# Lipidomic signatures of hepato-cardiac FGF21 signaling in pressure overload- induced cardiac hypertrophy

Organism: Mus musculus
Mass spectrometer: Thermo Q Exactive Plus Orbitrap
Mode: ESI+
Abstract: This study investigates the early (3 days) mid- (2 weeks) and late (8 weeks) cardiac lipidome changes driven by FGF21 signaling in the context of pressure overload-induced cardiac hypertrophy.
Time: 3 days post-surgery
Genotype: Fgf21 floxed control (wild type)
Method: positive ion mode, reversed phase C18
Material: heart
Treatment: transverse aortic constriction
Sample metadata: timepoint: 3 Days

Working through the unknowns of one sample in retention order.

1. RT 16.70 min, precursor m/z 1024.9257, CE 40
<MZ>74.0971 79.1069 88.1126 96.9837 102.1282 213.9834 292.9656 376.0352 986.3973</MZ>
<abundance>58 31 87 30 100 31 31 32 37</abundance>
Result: Best ion formula, uncertain: C66H122NO6+. Estimated probability 0.71.

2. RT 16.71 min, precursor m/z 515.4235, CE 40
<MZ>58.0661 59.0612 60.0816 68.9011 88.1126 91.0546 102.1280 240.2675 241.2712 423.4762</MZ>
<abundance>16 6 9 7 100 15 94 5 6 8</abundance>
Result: Fragments with one fitting formula: 102.1280 C6H16N+, 91.0546 C7H7+, 88.1126 C5H14N+, 60.0816 C3H10N+, 59.0612 C2H7N2+, 58.0661 C3H8N+.

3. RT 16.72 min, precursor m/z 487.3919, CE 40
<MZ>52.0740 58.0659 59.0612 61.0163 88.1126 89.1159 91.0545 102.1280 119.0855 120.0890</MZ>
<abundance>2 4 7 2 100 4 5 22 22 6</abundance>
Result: Tentative formulas, best first: C27H55N2O3S+ 0.38. Fragments with one fitting formula: 119.0855 C9H11+, 102.1280 C6H16N+, 88.1126 C5H14N+, 59.0612 C2H7N2+.

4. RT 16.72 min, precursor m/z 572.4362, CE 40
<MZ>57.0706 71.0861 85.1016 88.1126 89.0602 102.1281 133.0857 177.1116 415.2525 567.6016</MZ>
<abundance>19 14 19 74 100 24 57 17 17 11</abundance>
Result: The ion is C28H62NO10+. Class: Organooxygen compounds. This scan alone may not settle the call. Estimated probability 0.98.
Peak formulas, by exact mass: m/z 57.0706 C4H9+; m/z 71.0861 C5H11+; m/z 85.1016 C6H13+; m/z 89.0602 C4H9O2+; m/z 133.0857 C6H13O3+

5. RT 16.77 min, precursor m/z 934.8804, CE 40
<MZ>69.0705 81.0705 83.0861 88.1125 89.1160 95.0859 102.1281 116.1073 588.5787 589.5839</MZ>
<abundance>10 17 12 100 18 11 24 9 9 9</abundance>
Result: Best ion formula, uncertain: C59H116NO6+. Estimated probability 0.61.
Peak formulas, by exact mass: m/z 69.0705 C5H9+; m/z 81.0705 C6H9+; m/z 83.0861 C6H11+; m/z 95.0859 C7H11+

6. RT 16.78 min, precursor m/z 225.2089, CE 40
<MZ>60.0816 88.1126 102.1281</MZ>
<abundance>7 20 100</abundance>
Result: Fragments with one fitting formula: 102.1281 C6H16N+, 88.1126 C5H14N+, 60.0816 C3H10N+.

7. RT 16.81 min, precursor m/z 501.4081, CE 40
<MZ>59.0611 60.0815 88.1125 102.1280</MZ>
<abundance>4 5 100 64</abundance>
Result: Best ion formula, uncertain: C24H57N2O8+. This ion alone may not settle the call. Estimated probability 0.56.
Peak formulas, by exact mass: m/z 59.0611 C2H7N2+; m/z 60.0815 C3H10N+; m/z 88.1125 C5H14N+; m/z 102.1280 C6H16N+

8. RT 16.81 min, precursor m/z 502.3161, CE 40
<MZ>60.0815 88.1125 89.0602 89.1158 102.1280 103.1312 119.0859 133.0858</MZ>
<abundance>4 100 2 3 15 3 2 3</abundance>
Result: Best ion formula, uncertain: C29H44NO6+. The call may need more than this one scan. Estimated probability 0.82. The spectrum may be mixed.

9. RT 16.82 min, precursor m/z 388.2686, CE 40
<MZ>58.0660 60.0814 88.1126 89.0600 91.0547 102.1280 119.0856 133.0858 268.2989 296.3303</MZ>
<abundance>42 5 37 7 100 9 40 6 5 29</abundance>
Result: Tentative formulas, best first: C20H38NO6+ 0.89. If C20H38NO6+: main product ions: 133.0858 C6H13O3+, 119.0856 C9H11+, 102.1280 C6H16N+, 91.0547 C7H7+, 89.0600 C4H9O2+, 88.1126 C5H14N+, 60.0814 C3H10N+, 58.0660 C3H8N+. The spectrum may be mixed.

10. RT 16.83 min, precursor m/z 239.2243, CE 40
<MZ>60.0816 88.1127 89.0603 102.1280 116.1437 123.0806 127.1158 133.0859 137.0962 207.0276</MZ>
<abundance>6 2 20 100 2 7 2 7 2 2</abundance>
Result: Fragments with one fitting formula: 102.1280 C6H16N+, 60.0816 C3H10N+. The spectrum may be mixed.

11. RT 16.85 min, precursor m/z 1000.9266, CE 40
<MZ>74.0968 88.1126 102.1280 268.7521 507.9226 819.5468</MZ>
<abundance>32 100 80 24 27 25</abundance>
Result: Best ion formula, uncertain: C64H122NO6+. Estimated probability 0.72.

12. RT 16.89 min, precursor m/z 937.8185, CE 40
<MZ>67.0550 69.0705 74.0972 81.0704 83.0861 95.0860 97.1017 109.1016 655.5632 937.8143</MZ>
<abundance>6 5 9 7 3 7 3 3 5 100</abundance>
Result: Fragments with one fitting formula: 109.1016 C8H13+, 97.1017 C7H13+, 95.0860 C7H11+, 83.0861 C6H11+, 81.0704 C6H9+, 74.0972 C4H12N+, 69.0705 C5H9+, 67.0550 C5H7+.

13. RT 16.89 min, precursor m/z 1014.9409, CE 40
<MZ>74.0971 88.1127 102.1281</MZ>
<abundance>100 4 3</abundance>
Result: The ion is C65H124NO6+. Class: Glycerolipids. This scan alone may not settle the call. Estimated probability 0.93.

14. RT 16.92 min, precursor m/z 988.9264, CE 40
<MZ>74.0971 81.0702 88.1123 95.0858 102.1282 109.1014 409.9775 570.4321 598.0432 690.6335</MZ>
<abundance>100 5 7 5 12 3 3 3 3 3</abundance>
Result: Best ion formula, uncertain: C63H122NO6+. Class: Glycerolipids. Estimated probability 0.86.
Peak formulas, by exact mass: m/z 81.0702 C6H9+; m/z 95.0858 C7H11+

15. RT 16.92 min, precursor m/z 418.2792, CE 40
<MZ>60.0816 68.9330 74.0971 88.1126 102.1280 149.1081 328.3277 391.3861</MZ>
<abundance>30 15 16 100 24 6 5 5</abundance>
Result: Best ion formula, uncertain: C21H40NO7+. Estimated probability 0.52.
Peak formulas, by exact mass: m/z 60.0816 C3H10N+; m/z 74.0971 C4H12N+; m/z 88.1126 C5H14N+; m/z 102.1280 C6H16N+
